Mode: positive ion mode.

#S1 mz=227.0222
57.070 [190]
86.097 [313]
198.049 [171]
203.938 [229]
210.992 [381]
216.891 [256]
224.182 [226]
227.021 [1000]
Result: Reads as inorganic or metal-containing ion. A better scan would help confirm this. (p = 0.78). Retention time: 88 s.

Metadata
Source: Pleurocapsa sp. PCC 7327
MS platform: Q Exactive HF
Extract: solid-phase extraction of supernatant
Material: culture supernatant (SPE)
Method: C18 reverse phase, positive ESI, Q Exactive HF
Study: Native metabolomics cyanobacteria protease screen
